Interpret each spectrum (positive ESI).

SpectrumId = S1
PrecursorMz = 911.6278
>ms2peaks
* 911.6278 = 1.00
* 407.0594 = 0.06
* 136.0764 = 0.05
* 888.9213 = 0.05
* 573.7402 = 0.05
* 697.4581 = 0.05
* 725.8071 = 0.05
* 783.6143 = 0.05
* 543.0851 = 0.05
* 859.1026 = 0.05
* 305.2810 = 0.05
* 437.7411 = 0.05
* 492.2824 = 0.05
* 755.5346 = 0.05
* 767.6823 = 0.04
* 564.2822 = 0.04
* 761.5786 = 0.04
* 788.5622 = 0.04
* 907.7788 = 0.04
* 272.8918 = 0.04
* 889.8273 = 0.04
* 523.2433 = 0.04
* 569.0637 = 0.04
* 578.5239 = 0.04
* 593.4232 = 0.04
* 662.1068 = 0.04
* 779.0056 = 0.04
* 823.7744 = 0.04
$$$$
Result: Best ion formula, uncertain: C45H92NaO16+. Another ion of the same compound would help confirm this. Observed at 6.2 min.

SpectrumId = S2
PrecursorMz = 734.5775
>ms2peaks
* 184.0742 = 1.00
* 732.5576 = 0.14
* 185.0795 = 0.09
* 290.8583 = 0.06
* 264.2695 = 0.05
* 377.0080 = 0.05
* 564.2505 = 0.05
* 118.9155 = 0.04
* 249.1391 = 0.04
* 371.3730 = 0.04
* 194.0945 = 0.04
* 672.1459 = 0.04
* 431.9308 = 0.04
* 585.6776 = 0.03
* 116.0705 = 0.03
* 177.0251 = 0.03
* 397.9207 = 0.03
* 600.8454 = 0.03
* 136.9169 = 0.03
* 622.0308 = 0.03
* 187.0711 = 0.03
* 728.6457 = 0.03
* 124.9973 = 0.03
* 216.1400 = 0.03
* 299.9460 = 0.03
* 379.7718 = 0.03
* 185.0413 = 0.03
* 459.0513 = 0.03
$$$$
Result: Formula candidates: C40H80NO10+ (53% of fragment height). Observed at 5.1 min.

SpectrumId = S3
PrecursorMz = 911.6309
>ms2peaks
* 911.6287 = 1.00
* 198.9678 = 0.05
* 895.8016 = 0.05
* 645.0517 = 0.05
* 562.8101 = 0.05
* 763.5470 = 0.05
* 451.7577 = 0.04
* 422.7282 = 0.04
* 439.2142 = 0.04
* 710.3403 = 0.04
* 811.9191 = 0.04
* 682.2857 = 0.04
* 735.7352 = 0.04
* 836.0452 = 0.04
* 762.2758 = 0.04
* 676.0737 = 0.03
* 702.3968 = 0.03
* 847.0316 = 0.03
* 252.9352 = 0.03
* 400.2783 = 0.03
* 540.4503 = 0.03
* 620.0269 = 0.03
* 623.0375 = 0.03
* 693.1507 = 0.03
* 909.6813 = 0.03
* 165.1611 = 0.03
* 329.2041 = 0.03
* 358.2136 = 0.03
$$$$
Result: Ion formula C45H92NaO16+; adduct and structure open. Another ion of the same compound would help confirm this. Observed at 6.2 min.

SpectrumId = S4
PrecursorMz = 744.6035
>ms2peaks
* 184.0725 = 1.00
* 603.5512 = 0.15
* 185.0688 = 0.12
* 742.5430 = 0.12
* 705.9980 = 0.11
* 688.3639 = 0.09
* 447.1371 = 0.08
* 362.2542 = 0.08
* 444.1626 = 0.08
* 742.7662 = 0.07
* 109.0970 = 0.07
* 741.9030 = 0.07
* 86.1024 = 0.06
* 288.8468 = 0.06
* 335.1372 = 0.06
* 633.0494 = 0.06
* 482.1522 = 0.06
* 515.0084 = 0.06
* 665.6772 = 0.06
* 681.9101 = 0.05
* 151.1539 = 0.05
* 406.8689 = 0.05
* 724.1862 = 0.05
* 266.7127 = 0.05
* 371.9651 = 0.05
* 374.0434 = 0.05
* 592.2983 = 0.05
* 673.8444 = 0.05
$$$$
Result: A weak lead: SM 36:3;O2, C41H79N2O6P, [M+NH4]+. Observed at 5.5 min.
Annotated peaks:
- 185.0688: C4H14N2O4P+

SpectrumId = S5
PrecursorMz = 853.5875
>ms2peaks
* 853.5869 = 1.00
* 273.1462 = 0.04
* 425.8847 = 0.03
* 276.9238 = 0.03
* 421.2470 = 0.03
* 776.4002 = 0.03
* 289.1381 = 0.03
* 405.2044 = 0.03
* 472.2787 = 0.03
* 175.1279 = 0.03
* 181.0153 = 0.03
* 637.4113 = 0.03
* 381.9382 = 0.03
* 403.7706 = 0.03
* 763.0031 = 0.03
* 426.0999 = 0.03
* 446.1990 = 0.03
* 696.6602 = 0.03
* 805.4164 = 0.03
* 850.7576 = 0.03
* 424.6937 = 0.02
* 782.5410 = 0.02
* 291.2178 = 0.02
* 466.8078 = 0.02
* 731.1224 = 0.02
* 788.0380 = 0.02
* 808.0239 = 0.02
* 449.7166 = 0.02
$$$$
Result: Ion formula C42H86NaO15+; adduct and structure open. Another ion of the same compound would help confirm this. Observed at 5.9 min.

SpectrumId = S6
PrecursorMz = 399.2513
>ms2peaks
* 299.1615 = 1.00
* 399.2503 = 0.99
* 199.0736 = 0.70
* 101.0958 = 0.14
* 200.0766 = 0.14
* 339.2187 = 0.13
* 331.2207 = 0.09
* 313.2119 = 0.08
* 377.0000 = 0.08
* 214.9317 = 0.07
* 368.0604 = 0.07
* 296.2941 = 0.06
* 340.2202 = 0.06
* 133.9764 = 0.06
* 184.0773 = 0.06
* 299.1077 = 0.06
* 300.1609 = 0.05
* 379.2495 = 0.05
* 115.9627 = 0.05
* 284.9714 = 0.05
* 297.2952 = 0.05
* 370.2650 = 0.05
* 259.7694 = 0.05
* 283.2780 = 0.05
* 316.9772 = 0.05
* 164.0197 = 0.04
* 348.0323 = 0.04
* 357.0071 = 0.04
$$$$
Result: Tentatively Tri(butoxyethyl)phosphate, CCCCOCCOP(=O)(OCCOCCCC)OCCOCCCC or a related isomer (C18H39O7P, [M+H]+). Class: Organic phosphoric acids and derivatives. Observed at 6.0 min.
Structure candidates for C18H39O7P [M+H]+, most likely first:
- 0.62 Tri(butoxyethyl)phosphate, CCCCOCCOP(=O)(OCCOCCCC)OCCOCCCC
- 0.08 tris[1-(2-methylpropoxy)ethyl] phosphate, CC(C)COC(C)OP(=O)(OC(C)OCC(C)C)OC(C)OCC(C)C
- 0.30 something else
Annotated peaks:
- 399.2503: C18H40O7P+ precursor
- 313.2119: C14H34O5P+ (C4H6O2 lost)
- 299.1615: C12H28O6P+
- 199.0736: C6H16O5P+
- 101.0958: C6H13O+

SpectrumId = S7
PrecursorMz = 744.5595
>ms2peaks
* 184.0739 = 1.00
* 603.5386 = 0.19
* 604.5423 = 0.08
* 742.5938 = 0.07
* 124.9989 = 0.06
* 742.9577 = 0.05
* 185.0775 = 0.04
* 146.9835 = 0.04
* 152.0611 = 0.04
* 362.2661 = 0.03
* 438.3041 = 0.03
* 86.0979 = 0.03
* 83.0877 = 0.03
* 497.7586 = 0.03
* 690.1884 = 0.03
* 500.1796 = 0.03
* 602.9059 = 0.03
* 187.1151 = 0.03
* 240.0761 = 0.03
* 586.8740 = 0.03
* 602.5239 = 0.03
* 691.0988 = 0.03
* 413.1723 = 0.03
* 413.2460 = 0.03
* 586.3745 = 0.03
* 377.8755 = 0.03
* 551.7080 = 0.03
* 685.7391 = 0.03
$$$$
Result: Best ion formula, uncertain: C41H79NO8P+. Class: Glycerophospholipids. Observed at 6.0 min.
Annotated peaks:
- 603.5386: C39H71O4+
- 184.0739: C5H15NO4P+
- 124.9989: C2H6O4P+

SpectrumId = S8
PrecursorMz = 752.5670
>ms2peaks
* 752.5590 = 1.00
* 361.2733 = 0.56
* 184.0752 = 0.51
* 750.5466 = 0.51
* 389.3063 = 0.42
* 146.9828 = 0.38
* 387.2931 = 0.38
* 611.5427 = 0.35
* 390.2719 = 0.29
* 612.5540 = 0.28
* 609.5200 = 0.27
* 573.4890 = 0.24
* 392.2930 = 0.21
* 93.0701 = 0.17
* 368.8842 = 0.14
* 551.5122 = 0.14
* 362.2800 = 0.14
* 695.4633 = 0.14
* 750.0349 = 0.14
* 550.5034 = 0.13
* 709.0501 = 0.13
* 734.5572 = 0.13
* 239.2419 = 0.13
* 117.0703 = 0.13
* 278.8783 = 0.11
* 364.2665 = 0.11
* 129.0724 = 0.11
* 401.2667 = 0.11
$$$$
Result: Formula candidates: C41H79NNaO9+ (79% of fragment height). Losses from the precursor: H2O to 734.5572. Small ions: 117.0703 C9H9+, 93.0701 C7H9+. Observed at 6.4 min.

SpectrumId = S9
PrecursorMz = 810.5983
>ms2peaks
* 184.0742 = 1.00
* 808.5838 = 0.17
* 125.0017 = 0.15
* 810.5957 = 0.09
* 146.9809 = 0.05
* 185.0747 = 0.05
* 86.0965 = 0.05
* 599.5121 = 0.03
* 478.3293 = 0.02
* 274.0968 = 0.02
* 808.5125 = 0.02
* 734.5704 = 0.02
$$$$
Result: Ion C46H85NO8P+, likely [M+H]+ of C46H84NO8P; structure open. Class: Glycerophospholipids. Observed at 6.4 min.
Annotated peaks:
- 810.5957: C46H85NO8P+ precursor
- 184.0742: C5H15NO4P+
- 86.0965: C5H12N+

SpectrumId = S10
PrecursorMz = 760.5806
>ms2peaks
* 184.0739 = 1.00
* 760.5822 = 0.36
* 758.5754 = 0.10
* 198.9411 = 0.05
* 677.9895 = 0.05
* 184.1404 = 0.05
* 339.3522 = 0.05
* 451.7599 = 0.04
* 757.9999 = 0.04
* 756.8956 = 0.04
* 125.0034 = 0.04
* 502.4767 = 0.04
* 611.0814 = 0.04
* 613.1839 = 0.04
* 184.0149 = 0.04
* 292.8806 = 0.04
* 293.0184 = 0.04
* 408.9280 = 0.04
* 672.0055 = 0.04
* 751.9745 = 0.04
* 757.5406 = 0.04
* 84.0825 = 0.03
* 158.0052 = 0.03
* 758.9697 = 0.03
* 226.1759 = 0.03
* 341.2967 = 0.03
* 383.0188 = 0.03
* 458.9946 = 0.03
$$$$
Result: Probably PC 34:1, C42H82NO8P, as [M+H]+. Observed at 5.1 min.
Annotated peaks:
- 760.5822: C42H83NO8P+ precursor
- 184.0739: C5H15NO4P+

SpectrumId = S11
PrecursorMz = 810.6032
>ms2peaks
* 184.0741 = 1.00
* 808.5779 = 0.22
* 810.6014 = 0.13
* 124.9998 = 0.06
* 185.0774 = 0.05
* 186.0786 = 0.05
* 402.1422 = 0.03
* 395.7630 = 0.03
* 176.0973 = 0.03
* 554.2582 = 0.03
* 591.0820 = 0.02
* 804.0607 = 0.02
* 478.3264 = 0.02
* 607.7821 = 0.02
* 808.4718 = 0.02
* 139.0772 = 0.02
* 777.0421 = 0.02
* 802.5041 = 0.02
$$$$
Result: Best ion formula, uncertain: C44H86NNaO8P+. Another ion of the same compound would help confirm this. Observed at 6.1 min.

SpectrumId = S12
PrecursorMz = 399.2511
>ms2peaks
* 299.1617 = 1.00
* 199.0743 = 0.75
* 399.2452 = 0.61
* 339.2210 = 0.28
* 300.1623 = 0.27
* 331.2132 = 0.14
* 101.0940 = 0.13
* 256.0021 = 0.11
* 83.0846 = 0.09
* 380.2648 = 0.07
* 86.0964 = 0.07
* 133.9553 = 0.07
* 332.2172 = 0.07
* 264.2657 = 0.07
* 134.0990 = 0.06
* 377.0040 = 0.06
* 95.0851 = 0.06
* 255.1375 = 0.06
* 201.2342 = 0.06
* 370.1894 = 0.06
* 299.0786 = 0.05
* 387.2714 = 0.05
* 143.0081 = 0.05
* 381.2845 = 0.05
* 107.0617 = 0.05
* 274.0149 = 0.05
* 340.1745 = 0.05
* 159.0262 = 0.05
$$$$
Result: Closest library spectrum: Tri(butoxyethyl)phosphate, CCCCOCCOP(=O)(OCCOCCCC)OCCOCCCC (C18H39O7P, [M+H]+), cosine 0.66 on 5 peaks; too weak to name it. Small ions: 86.0964 C5H12N+, 83.0846 C6H11+. Observed at 5.9 min.

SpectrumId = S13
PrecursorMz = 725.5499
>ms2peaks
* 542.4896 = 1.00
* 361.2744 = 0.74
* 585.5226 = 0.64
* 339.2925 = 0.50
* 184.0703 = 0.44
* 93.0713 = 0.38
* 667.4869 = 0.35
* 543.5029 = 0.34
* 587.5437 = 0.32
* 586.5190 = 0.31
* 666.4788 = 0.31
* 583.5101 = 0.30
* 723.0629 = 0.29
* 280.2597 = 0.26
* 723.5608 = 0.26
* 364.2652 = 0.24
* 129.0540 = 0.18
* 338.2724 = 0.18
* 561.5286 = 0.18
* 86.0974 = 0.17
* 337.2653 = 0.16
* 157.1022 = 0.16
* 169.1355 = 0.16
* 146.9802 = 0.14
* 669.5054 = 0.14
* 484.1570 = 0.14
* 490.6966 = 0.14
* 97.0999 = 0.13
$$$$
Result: Losses from the precursor: C3H9N to 666.4788. Small ions: 157.1022 C12H13+, 86.0974 C5H12N+. Observed at 6.4 min.

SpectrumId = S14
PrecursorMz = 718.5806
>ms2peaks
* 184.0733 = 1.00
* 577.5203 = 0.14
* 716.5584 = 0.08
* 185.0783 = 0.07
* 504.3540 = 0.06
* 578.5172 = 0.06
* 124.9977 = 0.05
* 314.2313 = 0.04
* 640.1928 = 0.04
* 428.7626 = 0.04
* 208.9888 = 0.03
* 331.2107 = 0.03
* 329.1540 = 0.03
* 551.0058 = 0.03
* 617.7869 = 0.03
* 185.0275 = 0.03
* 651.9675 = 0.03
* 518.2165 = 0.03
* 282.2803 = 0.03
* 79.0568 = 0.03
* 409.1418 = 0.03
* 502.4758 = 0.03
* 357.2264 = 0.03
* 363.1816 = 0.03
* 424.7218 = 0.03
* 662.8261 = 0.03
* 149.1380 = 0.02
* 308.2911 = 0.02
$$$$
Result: A weak lead: PC O-32:1, C40H80NO7P, [M+H]+. Observed at 6.0 min.
Annotated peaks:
- 578.5172: C36H68NO4+
- 577.5203: C37H69O4+
- 184.0733: C5H15NO4P+

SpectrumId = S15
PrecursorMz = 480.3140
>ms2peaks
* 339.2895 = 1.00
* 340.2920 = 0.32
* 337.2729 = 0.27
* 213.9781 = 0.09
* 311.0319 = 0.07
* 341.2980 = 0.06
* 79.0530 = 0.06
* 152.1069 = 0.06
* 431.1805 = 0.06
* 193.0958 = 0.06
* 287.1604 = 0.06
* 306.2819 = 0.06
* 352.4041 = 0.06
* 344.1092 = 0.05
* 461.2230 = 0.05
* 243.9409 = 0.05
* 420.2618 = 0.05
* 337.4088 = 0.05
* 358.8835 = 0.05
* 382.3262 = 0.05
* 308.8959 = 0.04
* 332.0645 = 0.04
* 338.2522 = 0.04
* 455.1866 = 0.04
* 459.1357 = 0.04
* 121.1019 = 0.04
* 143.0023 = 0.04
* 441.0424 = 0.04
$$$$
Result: Best ion formula, uncertain: C27H46NO4S+. This spectrum alone may not be enough to confirm it. Observed at 5.1 min.
Annotated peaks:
- 339.2895: C21H39O3+
- 338.2522: C20H36NOS+
- 337.2729: C21H37O3+
- 152.1069: C9H14NO+
- 121.1019: C9H13+
- 79.0530: C6H7+

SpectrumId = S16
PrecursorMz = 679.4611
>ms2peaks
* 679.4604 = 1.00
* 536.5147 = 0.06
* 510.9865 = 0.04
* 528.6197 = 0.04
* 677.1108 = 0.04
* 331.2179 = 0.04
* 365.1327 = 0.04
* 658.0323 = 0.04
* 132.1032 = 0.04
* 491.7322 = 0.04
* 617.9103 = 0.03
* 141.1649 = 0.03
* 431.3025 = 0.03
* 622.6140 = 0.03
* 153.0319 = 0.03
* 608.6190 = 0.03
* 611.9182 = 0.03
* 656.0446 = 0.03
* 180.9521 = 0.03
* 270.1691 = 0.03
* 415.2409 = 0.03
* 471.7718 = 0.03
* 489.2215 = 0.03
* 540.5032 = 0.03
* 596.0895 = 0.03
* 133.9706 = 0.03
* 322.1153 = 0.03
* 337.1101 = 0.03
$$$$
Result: Best ion formula, uncertain: C33H68NaO12+. Another ion of the same compound would help confirm this. Observed at 5.1 min.

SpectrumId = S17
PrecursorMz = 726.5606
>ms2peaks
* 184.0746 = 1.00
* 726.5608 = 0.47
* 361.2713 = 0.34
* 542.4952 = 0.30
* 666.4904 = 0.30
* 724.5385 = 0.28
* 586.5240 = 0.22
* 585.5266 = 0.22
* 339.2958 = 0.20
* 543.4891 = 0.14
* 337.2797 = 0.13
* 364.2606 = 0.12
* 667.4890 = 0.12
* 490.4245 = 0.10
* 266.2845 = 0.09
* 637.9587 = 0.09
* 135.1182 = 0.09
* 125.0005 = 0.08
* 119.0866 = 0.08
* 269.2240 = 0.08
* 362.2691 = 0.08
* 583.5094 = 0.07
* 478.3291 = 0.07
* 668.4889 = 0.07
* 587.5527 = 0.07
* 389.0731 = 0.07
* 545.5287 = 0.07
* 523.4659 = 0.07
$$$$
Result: Losses from the precursor: C3H9N to 667.4890. Small ions: 119.0866 C9H11+. Observed at 6.3 min.

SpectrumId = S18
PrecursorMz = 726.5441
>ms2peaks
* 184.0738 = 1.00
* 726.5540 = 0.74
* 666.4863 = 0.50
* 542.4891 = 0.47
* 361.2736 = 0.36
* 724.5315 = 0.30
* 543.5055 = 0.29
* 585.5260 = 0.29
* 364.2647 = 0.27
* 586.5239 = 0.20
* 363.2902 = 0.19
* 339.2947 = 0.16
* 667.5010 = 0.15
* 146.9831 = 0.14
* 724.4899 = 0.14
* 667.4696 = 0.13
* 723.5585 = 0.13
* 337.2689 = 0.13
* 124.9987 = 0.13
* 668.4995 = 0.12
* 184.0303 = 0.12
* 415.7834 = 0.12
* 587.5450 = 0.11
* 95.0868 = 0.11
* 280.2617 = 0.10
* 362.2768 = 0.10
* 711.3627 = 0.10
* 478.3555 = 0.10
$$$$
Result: Best ion formula, uncertain: C41H77NO7P+. Class: Glycerophospholipids. Observed at 6.1 min.
Annotated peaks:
- 668.4995: C38H71NO6P+ (C3H6O lost)
- 667.5010: C39H72O6P+ (C2H5NO lost)
- 667.4696: C38H68O7P+ (C3H9N lost)
- 666.4863: C38H69NO6P+ (C3H8O lost)
- 585.5260: C39H69O3+
- 364.2647: C25H34NO+
- 363.2902: C23H39O3+
- 361.2736: C23H37O3+
- 280.2617: C18H34NO+
- 184.0738: C5H15NO4P+
- 146.9831: C4H4O4P+
- 124.9987: C2H6O4P+
- 95.0868: C7H11+

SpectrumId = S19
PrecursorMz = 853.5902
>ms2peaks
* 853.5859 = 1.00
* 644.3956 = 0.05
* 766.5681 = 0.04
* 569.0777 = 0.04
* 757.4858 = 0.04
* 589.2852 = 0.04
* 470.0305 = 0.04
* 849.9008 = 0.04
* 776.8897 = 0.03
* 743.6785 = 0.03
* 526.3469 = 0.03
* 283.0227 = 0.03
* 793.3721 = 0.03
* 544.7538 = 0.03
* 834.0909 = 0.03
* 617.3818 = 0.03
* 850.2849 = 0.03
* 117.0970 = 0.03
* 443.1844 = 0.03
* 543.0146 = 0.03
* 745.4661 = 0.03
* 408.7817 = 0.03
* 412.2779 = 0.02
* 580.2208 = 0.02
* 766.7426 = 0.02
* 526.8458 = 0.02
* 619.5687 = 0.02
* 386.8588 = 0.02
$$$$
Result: Best ion formula, uncertain: C42H86NaO15+. Another ion of the same compound would help confirm this. Observed at 5.9 min.

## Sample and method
Acquired on: impact
Run type: standard
Method: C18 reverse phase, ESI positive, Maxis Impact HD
Dataset: Malawi Legume Study
Repository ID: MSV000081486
